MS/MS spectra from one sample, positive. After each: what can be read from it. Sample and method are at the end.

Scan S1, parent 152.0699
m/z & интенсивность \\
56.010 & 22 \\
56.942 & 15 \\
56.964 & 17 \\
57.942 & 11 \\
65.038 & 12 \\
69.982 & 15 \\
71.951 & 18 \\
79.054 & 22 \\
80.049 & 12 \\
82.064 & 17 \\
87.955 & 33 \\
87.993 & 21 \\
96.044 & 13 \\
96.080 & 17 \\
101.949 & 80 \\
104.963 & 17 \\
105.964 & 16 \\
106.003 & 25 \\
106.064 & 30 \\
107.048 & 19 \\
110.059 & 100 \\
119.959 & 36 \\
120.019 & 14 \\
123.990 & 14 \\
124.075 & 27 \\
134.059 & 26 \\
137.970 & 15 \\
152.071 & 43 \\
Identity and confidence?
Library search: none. No formula scored well. Mass differences fit H2O to 134.059, CO to 124.075, C2H2O to 110.059, CH2O2 to 106.064. Small ions: 124.075 C7H10NO+, 110.059 C6H8NO+, 106.064 C7H8N+. RT = 11.6 min

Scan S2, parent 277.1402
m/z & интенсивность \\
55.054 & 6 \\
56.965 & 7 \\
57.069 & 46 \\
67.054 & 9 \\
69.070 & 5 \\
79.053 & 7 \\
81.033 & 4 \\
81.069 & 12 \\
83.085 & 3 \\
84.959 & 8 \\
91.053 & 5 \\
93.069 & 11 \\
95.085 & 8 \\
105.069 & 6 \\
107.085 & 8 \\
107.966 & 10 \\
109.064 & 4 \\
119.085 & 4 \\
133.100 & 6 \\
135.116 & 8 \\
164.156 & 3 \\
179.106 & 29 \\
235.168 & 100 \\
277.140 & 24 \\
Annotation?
Ion formula probably C14H22NaO4+. The call may need more than this one scan. RT = 11.6 min

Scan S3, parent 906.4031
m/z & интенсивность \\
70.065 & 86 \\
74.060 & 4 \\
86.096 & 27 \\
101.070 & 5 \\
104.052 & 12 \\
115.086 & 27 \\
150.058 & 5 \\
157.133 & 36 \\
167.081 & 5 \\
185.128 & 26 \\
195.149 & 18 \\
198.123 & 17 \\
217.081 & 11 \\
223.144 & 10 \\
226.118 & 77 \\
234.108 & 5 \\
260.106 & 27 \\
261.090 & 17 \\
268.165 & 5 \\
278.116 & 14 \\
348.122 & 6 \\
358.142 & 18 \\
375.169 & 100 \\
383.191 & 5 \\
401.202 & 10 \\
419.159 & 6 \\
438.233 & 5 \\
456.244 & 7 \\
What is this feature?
Peaks explained: 157.133 C8H17N2O+, 115.086 C5H11N2O+, 86.096 C5H12N+, 70.065 C4H8N+. Tentatively CSCCC(NC(=O)C(CCC(N)=O)NC(=O)C1CCCN1C(=O)C(CCSC)NC(=O)C(CC(=O)O)NC(=O)C(NC(=O)C(CC(C)C)NC(=O)C(C)N)C(C)O)C(=O)O or a related isomer (C37H63N9O13S2, [M+H]+). Likely class: Polypeptides. RT = 11.6 min.
Candidates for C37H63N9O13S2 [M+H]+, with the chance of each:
CSCCC(NC(=O)C(CCC(N)=O)NC(=O)C1CCCN1C(=O)C(CCSC)NC(=O)C(CC(=O)O)NC(=O)C(NC(=O)C(CC(C)C)NC(=O)C(C)N)C(C)O)C(=O)O (0.36)
not listed (0.64)

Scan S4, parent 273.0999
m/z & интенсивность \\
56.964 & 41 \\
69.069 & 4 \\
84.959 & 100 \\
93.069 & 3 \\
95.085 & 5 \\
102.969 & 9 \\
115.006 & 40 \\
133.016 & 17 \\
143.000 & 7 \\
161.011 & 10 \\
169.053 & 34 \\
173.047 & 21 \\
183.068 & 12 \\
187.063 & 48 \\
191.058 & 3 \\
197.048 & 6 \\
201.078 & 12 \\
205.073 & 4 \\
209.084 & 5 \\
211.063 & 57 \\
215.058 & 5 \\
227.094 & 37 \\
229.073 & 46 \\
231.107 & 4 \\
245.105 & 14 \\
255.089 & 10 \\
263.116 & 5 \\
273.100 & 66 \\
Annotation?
Probably not a sample metabolite as such: calcium adduct ion, CaC11H21O5+. RT = 11.6 min

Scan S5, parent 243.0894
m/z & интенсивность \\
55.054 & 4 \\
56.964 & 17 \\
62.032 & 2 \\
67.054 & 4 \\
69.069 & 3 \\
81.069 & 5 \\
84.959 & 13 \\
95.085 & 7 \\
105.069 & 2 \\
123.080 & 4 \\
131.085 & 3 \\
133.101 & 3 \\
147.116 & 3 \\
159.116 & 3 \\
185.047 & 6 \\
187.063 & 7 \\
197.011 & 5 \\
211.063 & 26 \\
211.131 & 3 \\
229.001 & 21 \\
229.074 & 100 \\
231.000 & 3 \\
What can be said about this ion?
Probably not a sample metabolite as such: calcium adduct ion, CaC10H19O4+. RT = 11.6 min

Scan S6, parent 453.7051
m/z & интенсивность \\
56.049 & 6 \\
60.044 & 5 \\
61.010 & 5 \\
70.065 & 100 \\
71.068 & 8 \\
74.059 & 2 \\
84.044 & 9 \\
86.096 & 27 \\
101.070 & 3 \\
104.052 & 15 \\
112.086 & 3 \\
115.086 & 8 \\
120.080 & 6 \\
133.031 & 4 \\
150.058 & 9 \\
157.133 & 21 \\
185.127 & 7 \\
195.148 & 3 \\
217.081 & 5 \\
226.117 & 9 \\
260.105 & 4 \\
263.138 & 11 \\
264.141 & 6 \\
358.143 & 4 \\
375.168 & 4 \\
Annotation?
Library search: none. No formula scored well. Small ions: 157.133 C8H17N2O+, 86.096 C5H12N+, 70.065 C4H8N+. Commonly read as 86.096 (leucine or isoleucine immonium), 70.065 (proline immonium), though other structures fit. RT = 11.6 min

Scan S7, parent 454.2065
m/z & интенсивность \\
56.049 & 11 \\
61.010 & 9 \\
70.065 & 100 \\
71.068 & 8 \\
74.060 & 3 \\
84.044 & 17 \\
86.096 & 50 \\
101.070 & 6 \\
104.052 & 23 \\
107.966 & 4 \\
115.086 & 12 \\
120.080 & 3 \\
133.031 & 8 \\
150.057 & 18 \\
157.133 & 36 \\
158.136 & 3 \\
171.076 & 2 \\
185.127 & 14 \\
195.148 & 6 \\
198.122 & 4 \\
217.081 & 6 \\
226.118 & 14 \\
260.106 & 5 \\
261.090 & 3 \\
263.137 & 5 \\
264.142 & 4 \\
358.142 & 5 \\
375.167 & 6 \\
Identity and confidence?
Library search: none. No formula scored well. Small ions: 157.133 C8H17N2O+, 86.096 C5H12N+, 70.065 C4H8N+. Commonly read as 86.096 (leucine or isoleucine immonium), 70.065 (proline immonium), though other structures fit. RT = 11.7 min

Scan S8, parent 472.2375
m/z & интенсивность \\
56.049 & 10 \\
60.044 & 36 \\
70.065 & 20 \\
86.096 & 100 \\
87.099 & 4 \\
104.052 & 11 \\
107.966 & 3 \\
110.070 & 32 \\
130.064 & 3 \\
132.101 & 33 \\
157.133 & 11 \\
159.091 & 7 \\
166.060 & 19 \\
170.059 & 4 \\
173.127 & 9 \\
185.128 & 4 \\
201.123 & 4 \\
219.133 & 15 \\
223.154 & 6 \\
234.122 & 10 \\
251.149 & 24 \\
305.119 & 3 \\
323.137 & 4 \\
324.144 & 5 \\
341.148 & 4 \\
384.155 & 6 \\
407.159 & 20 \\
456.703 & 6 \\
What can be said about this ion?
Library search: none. No formula scored well. Small ions: 132.101 C6H14NO2+, 86.096 C5H12N+, 60.044 C2H6NO+. Commonly read as 86.096 (leucine or isoleucine immonium), though other structures fit. RT = 11.7 min

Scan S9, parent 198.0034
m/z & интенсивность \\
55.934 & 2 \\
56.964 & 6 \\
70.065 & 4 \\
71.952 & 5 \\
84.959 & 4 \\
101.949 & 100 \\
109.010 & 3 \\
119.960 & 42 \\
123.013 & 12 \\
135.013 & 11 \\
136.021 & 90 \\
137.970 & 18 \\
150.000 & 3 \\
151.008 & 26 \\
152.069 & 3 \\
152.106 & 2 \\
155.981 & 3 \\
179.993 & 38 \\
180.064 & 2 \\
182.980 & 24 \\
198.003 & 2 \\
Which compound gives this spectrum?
Peaks explained: 179.993 C8H6NS2+, 136.021 C7H6NS+. C8H8NOS2+; most likely C8H7NOS2 as [M+H]+. No structure assigned. Likely class: Benzothiazoles. RT = 11.7 min.
Candidates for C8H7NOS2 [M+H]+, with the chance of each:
2-methylsulfinyl-1,3-benzothiazole, CS(=O)c1nc2ccccc2s1 (in silico) (0.21)
not listed (0.79)

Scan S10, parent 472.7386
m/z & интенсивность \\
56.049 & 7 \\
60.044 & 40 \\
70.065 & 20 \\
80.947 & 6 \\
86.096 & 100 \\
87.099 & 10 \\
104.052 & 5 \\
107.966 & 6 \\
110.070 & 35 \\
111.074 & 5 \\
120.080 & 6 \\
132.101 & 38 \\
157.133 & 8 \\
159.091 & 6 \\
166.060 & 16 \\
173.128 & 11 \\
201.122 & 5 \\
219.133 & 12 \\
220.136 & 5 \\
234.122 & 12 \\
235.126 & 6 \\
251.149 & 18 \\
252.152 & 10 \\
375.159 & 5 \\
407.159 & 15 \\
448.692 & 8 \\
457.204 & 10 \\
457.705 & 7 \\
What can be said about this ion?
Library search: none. No formula scored well. Small ions: 132.101 C6H14NO2+, 86.096 C5H12N+, 60.044 C2H6NO+. Commonly read as 86.096 (leucine or isoleucine immonium), though other structures fit. RT = 11.7 min

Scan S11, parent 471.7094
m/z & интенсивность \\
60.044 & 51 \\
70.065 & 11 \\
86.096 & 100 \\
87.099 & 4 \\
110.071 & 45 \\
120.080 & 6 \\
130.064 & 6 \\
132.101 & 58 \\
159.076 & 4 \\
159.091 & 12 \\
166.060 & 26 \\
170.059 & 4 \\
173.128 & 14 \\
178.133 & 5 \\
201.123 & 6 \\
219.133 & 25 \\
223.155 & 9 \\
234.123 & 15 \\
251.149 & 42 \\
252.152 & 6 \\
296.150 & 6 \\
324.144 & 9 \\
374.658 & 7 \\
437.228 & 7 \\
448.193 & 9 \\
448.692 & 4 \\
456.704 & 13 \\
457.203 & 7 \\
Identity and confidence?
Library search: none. No formula scored well. Small ions: 132.101 C6H14NO2+, 86.096 C5H12N+, 60.044 C2H6NO+. Commonly read as 86.096 (leucine or isoleucine immonium), though other structures fit. RT = 11.7 min

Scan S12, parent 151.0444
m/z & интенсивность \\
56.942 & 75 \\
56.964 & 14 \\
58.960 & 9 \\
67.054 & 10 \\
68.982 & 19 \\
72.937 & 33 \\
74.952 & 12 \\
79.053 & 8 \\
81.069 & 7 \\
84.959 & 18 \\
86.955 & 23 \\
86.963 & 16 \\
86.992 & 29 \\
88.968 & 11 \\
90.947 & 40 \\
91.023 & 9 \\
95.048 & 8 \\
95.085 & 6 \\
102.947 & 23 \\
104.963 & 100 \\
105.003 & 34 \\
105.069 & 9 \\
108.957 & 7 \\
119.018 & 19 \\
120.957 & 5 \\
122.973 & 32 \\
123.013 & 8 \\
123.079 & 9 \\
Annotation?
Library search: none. No formula scored well. Mass differences fit CH4O to 119.018, C2H6O to 105.003. Small ions: 105.069 C8H9+, 79.053 C6H7+. RT = 11.7 min

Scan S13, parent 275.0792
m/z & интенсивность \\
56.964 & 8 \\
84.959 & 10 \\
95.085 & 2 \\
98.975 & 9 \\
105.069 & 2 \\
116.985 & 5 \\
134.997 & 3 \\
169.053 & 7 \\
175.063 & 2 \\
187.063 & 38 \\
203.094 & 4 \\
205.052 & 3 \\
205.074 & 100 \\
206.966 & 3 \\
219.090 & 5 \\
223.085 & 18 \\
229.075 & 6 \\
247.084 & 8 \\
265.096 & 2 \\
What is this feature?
Probably not a sample metabolite as such: calcium adduct ion, CaC10H19O6+. RT = 11.7 min

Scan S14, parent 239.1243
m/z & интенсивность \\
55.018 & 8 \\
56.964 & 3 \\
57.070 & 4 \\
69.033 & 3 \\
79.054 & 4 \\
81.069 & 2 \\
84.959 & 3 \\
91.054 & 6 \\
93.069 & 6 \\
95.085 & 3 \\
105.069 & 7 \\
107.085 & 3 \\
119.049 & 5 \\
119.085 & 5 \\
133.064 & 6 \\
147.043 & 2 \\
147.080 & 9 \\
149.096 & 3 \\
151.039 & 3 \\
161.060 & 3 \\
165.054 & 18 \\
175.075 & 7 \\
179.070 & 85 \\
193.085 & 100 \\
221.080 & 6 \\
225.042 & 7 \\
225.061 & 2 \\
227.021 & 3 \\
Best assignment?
Ion formula probably C11H20NaO4+. The call may need more than this one scan. Much of the strong signal is not assigned to this ion. RT = 11.7 min

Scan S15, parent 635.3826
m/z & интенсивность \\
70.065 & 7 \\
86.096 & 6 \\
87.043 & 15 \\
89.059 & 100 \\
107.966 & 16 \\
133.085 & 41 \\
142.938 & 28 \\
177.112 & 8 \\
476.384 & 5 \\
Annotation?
Likely HO-PEG14-OH, OCCOCCOCCOCCOCCOCCOCCOCCOCCOCCOCCOCCOCCOCCO (C28H58O15, [M+H]+). Likely class: Organooxygen compounds. RT = 11.7 min.
Candidates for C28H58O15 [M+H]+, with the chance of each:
HO-PEG14-OH, OCCOCCOCCOCCOCCOCCOCCOCCOCCOCCOCCOCCOCCOCCO (0.80)
not listed (0.20)

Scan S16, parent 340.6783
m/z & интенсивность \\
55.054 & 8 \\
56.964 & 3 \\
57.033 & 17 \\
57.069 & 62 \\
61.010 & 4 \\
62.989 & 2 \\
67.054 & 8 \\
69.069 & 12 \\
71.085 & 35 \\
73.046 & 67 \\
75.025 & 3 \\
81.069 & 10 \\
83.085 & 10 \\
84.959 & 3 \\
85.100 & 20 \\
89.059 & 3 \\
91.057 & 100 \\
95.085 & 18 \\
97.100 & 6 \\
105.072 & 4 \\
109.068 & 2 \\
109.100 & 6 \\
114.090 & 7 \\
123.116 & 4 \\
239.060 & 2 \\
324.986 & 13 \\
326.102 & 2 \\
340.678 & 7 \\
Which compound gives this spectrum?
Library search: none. No formula scored well. Small ions: 85.100 C6H13+, 71.085 C5H11+, 57.069 C4H9+. RT = 11.8 min

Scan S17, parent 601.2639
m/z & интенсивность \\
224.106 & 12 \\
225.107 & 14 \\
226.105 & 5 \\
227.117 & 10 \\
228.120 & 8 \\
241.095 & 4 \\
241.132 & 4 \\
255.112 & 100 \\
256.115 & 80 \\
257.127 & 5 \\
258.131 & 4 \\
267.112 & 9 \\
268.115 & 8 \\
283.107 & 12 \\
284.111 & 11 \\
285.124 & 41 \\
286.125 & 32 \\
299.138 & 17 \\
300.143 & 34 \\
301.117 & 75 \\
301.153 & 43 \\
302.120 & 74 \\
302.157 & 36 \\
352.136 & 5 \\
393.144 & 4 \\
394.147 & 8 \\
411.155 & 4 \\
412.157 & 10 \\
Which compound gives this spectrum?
Ion formula probably C33H37N4O7+. RT = 11.8 min

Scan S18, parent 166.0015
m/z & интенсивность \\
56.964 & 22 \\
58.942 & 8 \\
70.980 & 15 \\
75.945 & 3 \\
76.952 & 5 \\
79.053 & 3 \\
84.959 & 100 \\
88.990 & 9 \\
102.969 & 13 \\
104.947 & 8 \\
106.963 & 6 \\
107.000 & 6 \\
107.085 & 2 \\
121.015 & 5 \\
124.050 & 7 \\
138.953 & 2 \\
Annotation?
Likely inorganic or metal-containing ion. RT = 11.8 min

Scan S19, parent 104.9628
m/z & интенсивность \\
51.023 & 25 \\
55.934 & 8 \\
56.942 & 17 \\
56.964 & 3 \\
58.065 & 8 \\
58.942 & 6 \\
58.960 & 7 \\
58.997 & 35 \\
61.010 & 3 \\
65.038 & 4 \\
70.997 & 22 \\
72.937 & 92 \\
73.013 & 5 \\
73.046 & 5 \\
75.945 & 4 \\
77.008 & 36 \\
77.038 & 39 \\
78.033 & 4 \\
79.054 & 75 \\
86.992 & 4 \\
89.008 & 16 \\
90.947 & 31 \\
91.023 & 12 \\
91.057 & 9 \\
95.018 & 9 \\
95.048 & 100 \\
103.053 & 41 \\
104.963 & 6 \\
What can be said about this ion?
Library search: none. No formula scored well. Mass differences fit CH4O to 72.937. RT = 11.8 min

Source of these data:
Organism or sample type: Homo sapiens
Acquired on: Orbitrap Fusion Lumos
Group: suite 3 material B
Material: plasma (NIST RM 8231 suite)
Extract: cold ethanol protein precipitation
Method: C18 HSS T3, positive mode
Study: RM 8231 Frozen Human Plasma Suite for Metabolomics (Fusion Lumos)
